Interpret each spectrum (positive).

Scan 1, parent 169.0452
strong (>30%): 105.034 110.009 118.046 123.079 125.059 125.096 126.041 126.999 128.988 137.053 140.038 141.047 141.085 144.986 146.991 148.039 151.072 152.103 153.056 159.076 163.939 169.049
Best ion formula, uncertain: C6H10NaO4+. Another ion of the same compound would help confirm this. Much of the strong signal is not assigned to this ion. Elutes at 87 s.

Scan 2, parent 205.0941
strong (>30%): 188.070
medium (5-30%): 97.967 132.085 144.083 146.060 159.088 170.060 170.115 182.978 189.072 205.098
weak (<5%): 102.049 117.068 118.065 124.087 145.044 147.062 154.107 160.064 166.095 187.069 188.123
Likely Tryptophan, NC(Cc1c[nH]c2ccccc12)C(=O)O (C11H12N2O2, [M+H]+). Class: Indoles and derivatives. Estimated probability 0.80. Elutes at 49 s.
Possible structures for C11H12N2O2 [M+H]+ (probability): Tryptophan, NC(Cc1c[nH]c2ccccc12)C(=O)O, p=0.80; not listed, p=0.20
Peak formulas, by exact mass: 205.098: precursor; 188.070: C11H10NO2+ loss of NH3; 170.060: C11H8NO+ loss of H2O + NH3; 146.060: C9H8NO+ loss of C2H5NO

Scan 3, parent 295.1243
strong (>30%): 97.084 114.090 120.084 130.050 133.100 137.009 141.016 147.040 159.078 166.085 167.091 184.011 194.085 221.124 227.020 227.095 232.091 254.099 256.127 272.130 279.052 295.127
Best ion formula, uncertain: C14H19N2O5+. This scan alone may not settle the call. Elutes at 127 s.

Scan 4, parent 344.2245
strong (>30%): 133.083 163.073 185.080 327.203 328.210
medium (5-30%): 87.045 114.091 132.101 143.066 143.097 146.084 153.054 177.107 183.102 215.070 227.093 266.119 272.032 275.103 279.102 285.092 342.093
Best ion formula, uncertain: C14H34NO8+. This scan alone may not settle the call. Much of the strong signal is not assigned to this ion. Elutes at 135 s.

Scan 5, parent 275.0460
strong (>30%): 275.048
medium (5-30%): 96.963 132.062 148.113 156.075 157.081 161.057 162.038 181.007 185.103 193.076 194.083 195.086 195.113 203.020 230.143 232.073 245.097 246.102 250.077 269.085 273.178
Best ion formula, uncertain: C13H11N2O3S+. This scan alone may not settle the call. Elutes at 128 s.

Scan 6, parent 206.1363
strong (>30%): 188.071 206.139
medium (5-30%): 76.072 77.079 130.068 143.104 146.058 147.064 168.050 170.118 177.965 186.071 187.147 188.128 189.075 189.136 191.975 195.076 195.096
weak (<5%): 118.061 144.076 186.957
Best ion formula, uncertain: C9H20NO4+. This scan alone may not settle the call. Elutes at 63 s.

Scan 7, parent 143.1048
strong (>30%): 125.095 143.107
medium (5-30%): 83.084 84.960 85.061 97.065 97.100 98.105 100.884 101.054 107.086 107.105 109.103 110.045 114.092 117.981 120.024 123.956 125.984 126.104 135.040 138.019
Best ion formula, uncertain: C8H15O2+. Elutes at 92 s.

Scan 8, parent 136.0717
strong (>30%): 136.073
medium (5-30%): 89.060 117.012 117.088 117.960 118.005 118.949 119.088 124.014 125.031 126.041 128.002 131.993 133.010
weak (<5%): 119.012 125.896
Best ion formula, uncertain: C6H11NNaO+. Another ion of the same compound would help confirm this. Elutes at 70 s.

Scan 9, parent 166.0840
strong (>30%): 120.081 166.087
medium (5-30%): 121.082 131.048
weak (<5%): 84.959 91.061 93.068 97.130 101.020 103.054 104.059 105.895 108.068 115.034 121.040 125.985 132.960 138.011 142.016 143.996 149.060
Ion C9H12NO2+, likely [M+H]+ of C9H11NO2; structure open. This scan alone may not settle the call. Estimated probability 0.71. Elutes at 46 s.
Possible structures (probability): Cinnamic acid, O=C(O)C=Cc1ccccc1 as [M+NH4]+, p=0.08; Phenylalanine, NC(Cc1ccccc1)C(=O)O as [M+H]+, p=0.05; not listed, p=0.87
Peak formulas, by exact mass: 166.087: precursor; 149.060: C9H9O2+ loss of NH3; 131.048: C9H7O+ loss of H2O + NH3; 120.081: C8H10N+ loss of CH2O2; 103.054: C8H7+ loss of CH5NO2

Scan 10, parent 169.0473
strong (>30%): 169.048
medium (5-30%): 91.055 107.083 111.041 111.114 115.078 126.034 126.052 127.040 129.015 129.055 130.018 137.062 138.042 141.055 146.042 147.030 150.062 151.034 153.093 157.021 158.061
Best ion formula, uncertain: C6H10NaO4+. Much of the strong signal is not assigned to this ion. Elutes at 133 s.

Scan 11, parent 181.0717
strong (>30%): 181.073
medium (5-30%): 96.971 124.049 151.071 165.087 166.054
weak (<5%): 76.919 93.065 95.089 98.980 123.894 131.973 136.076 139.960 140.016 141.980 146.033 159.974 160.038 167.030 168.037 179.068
Best ion formula, uncertain: C7H9N4O2+. This scan alone may not settle the call. Elutes at 115 s.

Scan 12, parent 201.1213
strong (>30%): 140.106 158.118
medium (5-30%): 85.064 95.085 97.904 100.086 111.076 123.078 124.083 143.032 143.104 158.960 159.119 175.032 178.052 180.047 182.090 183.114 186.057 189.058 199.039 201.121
Ion C9H17N2O3+, likely [M+H]+ of C9H16N2O3; structure open. This scan alone may not settle the call. Estimated probability 0.76. Elutes at 137 s.
Peak formulas, by exact mass: 201.121: precursor; 183.114: C9H15N2O2+ loss of H2O; 158.118: C8H16NO2+ loss of HNCO; 140.106: C8H14NO+ loss of CH3NO2; 95.085: C7H11+; 85.064: C5H9O+

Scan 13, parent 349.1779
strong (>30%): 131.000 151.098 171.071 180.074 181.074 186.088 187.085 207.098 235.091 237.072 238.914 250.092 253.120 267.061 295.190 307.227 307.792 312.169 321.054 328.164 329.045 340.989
Best ion formula, uncertain: C14H30NaO8+. Another ion of the same compound would help confirm this. Elutes at 111 s.

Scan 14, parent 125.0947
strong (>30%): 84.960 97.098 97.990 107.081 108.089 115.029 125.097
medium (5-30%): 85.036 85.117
Best ion formula, uncertain: C8H13O+. This scan alone may not settle the call. Elutes at 94 s.

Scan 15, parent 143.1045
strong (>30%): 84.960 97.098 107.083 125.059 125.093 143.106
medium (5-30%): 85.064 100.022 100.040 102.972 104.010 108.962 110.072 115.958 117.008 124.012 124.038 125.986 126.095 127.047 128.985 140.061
Best ion formula, uncertain: C8H15O2+. This scan alone may not settle the call. Much of the strong signal is not assigned to this ion. Elutes at 57 s.

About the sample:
Organism or sample type: Homo sapiens
Instrument: maXis
Study design: Molecular traces left on hands and phones were sampled from volunteers, repeated 4 months after a first collection. The study asks how stable personal skin and lifestyle chemistry is on hands and phones over time.
This injection: extract: ethanol-water (1:1); material: hand skin swab; time: 4 months after first collection (Time2); method: maXis Impact, ESI positive
Project: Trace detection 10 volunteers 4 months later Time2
